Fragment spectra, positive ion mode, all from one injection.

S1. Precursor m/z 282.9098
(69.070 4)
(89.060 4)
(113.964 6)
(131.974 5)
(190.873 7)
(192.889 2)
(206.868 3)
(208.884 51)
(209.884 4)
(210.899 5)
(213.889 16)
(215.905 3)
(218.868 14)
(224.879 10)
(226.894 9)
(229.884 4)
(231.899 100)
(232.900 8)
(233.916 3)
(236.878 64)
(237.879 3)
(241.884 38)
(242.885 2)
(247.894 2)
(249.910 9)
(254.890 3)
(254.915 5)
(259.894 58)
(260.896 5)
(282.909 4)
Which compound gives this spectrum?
Reads as inorganic or metal-containing ion. Eluted at 638 s.

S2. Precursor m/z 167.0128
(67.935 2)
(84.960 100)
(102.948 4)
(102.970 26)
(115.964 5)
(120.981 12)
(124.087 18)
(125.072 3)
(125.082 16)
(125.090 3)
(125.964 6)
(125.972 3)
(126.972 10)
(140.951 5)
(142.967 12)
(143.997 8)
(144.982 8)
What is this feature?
Reads as inorganic or metal-containing ion. Eluted at 626 s.

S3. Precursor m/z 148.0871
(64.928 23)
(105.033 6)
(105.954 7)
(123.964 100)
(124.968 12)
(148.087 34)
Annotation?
Best ion formula, uncertain: C8H10N3+. The call may need more than this one scan. Some main peaks are unassigned, so the spectrum may be mixed. Eluted at 629 s.

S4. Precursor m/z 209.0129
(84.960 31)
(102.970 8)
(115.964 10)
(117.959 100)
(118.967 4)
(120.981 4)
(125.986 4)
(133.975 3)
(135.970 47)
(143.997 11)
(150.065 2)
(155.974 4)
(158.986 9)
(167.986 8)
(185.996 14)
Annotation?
Reads as inorganic or metal-containing ion. Eluted at 628 s.

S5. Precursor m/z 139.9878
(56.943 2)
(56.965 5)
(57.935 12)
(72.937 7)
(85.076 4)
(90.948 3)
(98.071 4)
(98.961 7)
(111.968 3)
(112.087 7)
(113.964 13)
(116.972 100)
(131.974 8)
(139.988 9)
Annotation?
Reads as inorganic or metal-containing ion. Eluted at 624 s.

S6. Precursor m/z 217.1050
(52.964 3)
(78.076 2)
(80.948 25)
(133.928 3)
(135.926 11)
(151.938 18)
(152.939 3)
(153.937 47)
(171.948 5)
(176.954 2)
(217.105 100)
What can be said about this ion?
Reads as inorganic or metal-containing ion. Eluted at 636 s.

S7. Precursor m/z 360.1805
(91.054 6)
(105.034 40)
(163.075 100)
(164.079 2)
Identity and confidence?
Tentatively Di(propylene glycol) dibenzoate, CC(COCC(C)OC(=O)c1ccccc1)OC(=O)c1ccccc1 (C20H22O5, [M+NH4]+). Class: Benzene and substituted derivatives. Eluted at 633 s.
Fragment ions: 91.054 C7H7+; 105.034 C7H5O+; 163.075 C10H11O2+
Possible structures for C20H22O5 [M+NH4]+ (probability): Di(propylene glycol) dibenzoate, CC(COCC(C)OC(=O)c1ccccc1)OC(=O)c1ccccc1 (62%); 2-(2-benzoyloxypropoxy)propyl benzoate, CC(COC(=O)c1ccccc1)OCC(C)OC(=O)c1ccccc1 (14%); 2-(1-benzoyloxypropan-2-yloxy)propyl benzoate, CC(COC(=O)c1ccccc1)OC(C)COC(=O)c1ccccc1 (6%); 3-(3-benzoyloxypropoxy)propyl benzoate, O=C(OCCCOCCCOC(=O)c1ccccc1)c1ccccc1 (4%); none of these (14%)

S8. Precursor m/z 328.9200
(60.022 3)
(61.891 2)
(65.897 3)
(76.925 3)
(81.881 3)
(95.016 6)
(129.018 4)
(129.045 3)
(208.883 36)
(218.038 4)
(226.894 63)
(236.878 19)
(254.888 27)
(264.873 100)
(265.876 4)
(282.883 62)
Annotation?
Reads as inorganic or metal-containing ion. Eluted at 630 s.

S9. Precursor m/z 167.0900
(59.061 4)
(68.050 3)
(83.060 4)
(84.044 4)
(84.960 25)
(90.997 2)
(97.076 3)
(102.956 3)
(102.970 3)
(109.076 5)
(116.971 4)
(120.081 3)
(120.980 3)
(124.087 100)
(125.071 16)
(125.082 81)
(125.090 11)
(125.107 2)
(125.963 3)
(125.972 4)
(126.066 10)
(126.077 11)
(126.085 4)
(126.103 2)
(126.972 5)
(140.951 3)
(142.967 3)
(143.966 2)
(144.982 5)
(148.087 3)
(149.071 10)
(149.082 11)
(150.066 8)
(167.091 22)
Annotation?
Ion C7H11N4O+, likely [M+H]+ of C7H10N4O; structure open. Eluted at 634 s.
Fragment ions: 59.061 C2H7N2+; 83.060 C4H7N2+ (loss of C3H4N2O); 109.076 C6H9N2+ (loss of CH2N2O); 124.087 C6H10N3+ (loss of HNCO); 125.071 C6H9N2O+ (loss of CH2N2); 125.082 C5H9N4+ (loss of C2H2O); 126.066 C5H8N3O+ (loss of C2H3N); 149.082 C7H9N4+ (loss of H2O); 150.066 C7H8N3O+ (loss of NH3); 167.091 precursor

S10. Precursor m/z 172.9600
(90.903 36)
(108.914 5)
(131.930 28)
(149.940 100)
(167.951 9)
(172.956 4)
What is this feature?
Reads as inorganic or metal-containing ion. Eluted at 635 s.

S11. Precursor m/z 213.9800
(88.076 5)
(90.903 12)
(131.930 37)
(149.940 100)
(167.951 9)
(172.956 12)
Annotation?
Reads as inorganic or metal-containing ion. Eluted at 636 s.

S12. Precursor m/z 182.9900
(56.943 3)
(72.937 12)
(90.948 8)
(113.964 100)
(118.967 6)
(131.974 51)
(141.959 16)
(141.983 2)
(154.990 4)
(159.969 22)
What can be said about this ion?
Reads as inorganic or metal-containing ion. Eluted at 627 s.

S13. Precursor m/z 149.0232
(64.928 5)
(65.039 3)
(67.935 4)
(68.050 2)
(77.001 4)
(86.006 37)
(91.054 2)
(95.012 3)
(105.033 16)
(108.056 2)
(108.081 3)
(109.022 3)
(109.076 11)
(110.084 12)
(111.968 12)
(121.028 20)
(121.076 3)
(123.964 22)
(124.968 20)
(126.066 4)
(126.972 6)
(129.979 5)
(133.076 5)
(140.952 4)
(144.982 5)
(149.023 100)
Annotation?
Best ion formula, uncertain: C8H5O3+. Eluted at 635 s.

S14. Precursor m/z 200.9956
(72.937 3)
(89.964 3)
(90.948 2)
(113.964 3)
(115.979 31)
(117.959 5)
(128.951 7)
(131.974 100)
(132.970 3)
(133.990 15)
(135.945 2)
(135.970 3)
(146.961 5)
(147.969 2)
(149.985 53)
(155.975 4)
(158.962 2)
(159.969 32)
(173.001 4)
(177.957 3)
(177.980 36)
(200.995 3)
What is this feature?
Reads as inorganic or metal-containing ion. Eluted at 623 s.

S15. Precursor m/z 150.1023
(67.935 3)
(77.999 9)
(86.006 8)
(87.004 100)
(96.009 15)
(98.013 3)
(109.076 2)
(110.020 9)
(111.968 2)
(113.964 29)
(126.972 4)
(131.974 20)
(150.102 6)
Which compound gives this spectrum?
Best ion formula, uncertain: C8H12N3+. The call may need more than this one scan. Some main peaks are unassigned, so the spectrum may be mixed. Eluted at 629 s.

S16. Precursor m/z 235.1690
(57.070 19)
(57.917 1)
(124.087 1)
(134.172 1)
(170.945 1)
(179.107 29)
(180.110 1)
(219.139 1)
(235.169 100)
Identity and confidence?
[M+H]+ of C15H22O2; a weak lead is 3,5-Ditert-butyl-4-hydroxybenzaldehyde, CC(C)(C)c1cc(C=O)cc(C(C)(C)C)c1O or something close to it. Eluted at 631 s.
Fragment ions: 57.070 C4H9+; 179.107 C11H15O2+ (loss of C4H8); 235.169 precursor
Possible structures for C15H22O2 [M+H]+ (probability): 3,5-Ditert-butyl-4-hydroxybenzaldehyde, CC(C)(C)c1cc(C=O)cc(C(C)(C)C)c1O (34%); 3,5-Di-tert-butylsalicylaldehyde, CC(C)(C)c1cc(C=O)c(O)c(C(C)(C)C)c1 (19%); 3,5-Di-tert-butylbenzoic acid, CC(C)(C)c1cc(C(=O)O)cc(C(C)(C)C)c1 (3%); none of these (44%)

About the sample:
Instrument: Q Exactive
This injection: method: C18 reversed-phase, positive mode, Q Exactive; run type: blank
Title: SEED - - part 1 Jan 2018
Keywords: SEED, Human
